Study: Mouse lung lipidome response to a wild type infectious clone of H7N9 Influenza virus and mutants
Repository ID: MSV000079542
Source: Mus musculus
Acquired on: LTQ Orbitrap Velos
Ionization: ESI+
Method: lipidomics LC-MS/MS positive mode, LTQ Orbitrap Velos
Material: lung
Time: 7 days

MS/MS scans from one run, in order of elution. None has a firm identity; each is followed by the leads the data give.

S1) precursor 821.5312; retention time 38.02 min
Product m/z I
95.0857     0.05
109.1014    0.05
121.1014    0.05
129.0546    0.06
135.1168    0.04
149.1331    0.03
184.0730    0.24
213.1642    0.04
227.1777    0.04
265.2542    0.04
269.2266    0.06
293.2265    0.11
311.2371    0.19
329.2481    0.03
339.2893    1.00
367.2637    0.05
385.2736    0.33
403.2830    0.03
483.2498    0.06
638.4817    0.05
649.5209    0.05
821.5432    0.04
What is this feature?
C46H78O10P+; most likely C46H77O10P as [M+H]+. No structure assigned. Likely class: Glycerophospholipids.
Annotated peaks: 95.0857: C7H11+ | 109.1014: C8H13+ | 121.1014: C9H13+ | 129.0546: C6H9O3+ | 184.0730: C9H12O4+• | 269.2266: C20H29+ | 293.2265: C22H29+ | 311.2371: C22H31O+ | 339.2893: C21H39O3+ | 367.2637: C25H35O2+ | 385.2736: C25H37O3+ | 483.2498: C25H40O7P+ | 649.5209: C43H69O4+

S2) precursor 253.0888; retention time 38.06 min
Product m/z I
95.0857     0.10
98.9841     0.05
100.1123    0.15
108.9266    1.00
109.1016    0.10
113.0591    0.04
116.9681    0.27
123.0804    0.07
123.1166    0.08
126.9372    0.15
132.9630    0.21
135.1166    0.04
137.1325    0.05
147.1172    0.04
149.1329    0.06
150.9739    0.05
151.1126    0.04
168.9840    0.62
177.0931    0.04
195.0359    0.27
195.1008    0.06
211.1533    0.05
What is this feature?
Small ions: 149.1329 C11H17+, 123.1166 C9H15+, 123.0804 C8H11O+, 109.1016 C8H13+, 95.0857 C7H11+.

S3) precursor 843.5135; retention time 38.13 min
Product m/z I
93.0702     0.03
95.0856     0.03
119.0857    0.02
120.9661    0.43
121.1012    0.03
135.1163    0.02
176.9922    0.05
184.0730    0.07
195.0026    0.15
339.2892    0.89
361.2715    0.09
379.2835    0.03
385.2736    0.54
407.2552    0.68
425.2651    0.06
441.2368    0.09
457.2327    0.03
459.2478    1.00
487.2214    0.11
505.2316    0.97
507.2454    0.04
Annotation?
C46H77NaO10P+; most likely C46H77O10P as [M+Na]+. No structure assigned. Likely class: Glycerophospholipids.
Annotated peaks: 176.9922: C3H7NaO5P+ | 195.0026: C3H9NaO6P+ | 339.2892: C21H39O3+ | 361.2715: C21H38NaO3+ | 385.2736: C25H37O3+ | 441.2368: C21H39NaO6P+ | 459.2478: C21H41NaO7P+ | 487.2214: C25H37NaO6P+ | 505.2316: C25H39NaO7P+

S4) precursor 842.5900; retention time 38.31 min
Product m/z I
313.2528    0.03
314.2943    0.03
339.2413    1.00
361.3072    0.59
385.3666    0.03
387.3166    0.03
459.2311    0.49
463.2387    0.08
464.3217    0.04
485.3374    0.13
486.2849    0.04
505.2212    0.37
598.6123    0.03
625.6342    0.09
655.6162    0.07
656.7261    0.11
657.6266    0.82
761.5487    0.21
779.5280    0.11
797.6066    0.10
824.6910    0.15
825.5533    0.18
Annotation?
The ion is C46H85NO10P+. This scan alone may not settle the call.

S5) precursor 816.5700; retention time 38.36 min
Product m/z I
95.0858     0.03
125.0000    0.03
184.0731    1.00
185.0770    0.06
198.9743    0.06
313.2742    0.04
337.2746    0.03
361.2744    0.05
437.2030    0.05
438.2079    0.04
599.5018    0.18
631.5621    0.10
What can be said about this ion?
Probably PS 38:2, C44H82NO10P, as [M+H]+.
Annotated peaks: 184.0731: C5H15NO4P+ | 313.2742: C19H37O3+ | 361.2744: C23H37O3+ | 599.5018: C39H67O4+

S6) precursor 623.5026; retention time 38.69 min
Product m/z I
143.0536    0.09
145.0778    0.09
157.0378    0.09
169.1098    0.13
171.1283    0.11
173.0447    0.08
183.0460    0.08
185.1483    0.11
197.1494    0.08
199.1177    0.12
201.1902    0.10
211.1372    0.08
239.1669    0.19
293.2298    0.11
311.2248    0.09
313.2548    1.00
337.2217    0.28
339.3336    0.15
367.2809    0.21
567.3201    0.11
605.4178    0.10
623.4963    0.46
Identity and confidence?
The ion is C41H67O4+. This scan alone may not settle the call.

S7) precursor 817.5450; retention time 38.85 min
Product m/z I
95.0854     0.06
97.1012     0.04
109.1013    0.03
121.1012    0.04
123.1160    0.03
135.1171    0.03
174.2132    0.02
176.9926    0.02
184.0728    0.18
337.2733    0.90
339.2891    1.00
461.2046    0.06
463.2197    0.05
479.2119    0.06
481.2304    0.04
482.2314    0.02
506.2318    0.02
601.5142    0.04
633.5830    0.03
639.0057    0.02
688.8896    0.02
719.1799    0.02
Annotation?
C48H73N4O7+; most likely C48H69N3O7 as [M+NH4]+. No structure assigned. Another ion of the same compound would help confirm this.
Annotated peaks: 95.0854: C7H11+ | 121.1012: C9H13+ | 184.0728: C9H12O4+• | 337.2733: C21H37O3+ | 339.2891: C21H39O3+ | 461.2046: C22H29N4O7+ | 463.2197: C22H31N4O7+

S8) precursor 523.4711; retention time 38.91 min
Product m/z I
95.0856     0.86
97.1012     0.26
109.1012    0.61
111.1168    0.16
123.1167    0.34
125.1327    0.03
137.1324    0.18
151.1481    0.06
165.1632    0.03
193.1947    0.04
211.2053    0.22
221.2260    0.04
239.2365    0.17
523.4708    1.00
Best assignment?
Best ion formula, uncertain: C33H63O4+.
Annotated peaks: 95.0856: C7H11+ | 97.1012: C7H13+ | 109.1012: C8H13+ | 111.1168: C8H15+ | 123.1167: C9H15+ | 137.1324: C10H17+ | 151.1481: C11H19+ | 193.1947: C14H25+ | 211.2053: C14H27O+ | 221.2260: C16H29+ | 239.2365: C16H31O+ | 523.4708: precursor

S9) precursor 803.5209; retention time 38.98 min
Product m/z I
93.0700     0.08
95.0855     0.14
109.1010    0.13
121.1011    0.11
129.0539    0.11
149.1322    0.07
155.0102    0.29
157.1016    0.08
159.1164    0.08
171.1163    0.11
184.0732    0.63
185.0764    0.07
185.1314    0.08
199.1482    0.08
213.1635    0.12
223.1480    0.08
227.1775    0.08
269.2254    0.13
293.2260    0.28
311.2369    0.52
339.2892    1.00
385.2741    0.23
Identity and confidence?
Small ions: 171.1163 C13H15+, 159.1164 C12H15+, 157.1016 C12H13+, 149.1322 C11H17+, 121.1011 C9H13+, 109.1010 C8H13+, 95.0855 C7H11+, 93.0700 C7H9+.

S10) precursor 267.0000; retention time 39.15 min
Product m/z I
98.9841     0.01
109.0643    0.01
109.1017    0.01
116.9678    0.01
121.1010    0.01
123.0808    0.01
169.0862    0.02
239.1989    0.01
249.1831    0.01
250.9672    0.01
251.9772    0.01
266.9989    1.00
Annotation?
Reads as inorganic or metal-containing ion. This scan alone may not settle the call.

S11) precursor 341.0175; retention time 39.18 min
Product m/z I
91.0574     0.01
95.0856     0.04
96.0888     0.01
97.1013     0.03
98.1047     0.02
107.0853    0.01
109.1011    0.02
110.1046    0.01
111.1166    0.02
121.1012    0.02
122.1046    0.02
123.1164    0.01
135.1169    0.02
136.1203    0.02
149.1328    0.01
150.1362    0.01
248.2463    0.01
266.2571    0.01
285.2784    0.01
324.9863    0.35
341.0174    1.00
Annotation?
Formula candidates: C10H15O9P2+ (score 0.28, explains 59%). Small ions: 121.1012 C9H13+, 109.1011 C8H13+, 97.1013 C7H13+, 95.0856 C7H11+.

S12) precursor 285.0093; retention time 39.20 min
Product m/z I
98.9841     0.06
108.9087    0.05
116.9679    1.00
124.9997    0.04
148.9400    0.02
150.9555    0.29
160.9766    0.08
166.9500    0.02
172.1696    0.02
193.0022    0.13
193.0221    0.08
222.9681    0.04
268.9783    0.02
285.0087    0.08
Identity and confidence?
Reads as inorganic or metal-containing ion.

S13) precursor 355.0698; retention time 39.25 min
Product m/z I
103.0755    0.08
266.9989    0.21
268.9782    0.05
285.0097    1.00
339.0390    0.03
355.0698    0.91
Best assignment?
Reads as siloxane background ion.

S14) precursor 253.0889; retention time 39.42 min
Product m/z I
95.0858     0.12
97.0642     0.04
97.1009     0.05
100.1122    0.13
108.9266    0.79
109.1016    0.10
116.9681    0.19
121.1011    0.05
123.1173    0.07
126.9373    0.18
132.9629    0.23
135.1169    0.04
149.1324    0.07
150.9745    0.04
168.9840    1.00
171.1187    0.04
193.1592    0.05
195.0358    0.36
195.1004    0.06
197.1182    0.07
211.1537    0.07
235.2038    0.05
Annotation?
Small ions: 149.1324 C11H17+, 123.1173 C9H15+, 109.1016 C8H13+, 95.0858 C7H11+.

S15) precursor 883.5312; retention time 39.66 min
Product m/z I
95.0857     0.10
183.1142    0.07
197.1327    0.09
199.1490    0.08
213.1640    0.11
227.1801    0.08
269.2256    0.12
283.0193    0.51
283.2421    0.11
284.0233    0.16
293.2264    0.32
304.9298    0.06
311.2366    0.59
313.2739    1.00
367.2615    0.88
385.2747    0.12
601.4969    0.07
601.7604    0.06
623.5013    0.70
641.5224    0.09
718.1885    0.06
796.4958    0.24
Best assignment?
Probably PI 38:6, C47H79O13P, as [M+H]+.
Annotated peaks: 95.0857: C7H11+ | 183.1142: C7H20O3P+ | 197.1327: C15H17+ | 199.1490: C15H19+ | 213.1640: C16H21+ | 227.1801: C17H23+ | 269.2256: C20H29+ | 283.2421: C21H31+ | 293.2264: C22H29+ | 311.2366: C22H31O+ | 313.2739: C19H37O3+ | 385.2747: C25H37O3+
